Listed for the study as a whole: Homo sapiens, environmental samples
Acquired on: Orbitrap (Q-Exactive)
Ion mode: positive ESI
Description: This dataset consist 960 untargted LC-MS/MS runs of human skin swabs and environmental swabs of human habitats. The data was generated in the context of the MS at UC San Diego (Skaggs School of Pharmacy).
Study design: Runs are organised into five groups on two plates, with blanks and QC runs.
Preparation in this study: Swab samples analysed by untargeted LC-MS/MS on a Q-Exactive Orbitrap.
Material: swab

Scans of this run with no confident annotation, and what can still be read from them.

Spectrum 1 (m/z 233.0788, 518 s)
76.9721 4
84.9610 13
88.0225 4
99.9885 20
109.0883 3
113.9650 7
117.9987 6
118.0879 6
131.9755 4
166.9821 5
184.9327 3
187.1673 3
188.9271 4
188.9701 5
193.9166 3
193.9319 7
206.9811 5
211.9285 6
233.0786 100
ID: The ion is C11H14NaO4+. Another ion of the same compound would help confirm this.

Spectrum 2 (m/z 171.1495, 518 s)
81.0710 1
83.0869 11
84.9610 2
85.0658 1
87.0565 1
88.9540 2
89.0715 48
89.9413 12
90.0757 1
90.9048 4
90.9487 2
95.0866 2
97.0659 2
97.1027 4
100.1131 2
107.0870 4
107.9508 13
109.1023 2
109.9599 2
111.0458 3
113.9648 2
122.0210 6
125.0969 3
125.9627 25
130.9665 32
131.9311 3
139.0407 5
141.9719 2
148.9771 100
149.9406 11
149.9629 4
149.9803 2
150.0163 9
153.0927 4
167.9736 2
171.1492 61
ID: Ion formula probably C9H19N2O+. This scan alone may not settle the call. Some main peaks are unassigned, so the spectrum may be mixed.

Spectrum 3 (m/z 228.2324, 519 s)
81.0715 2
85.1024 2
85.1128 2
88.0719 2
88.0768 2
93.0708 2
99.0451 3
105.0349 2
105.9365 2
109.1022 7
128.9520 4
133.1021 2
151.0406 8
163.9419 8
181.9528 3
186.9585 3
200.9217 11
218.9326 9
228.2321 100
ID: Reads as inorganic or metal-containing ion. This scan alone may not settle the call. Confidence 0.78.
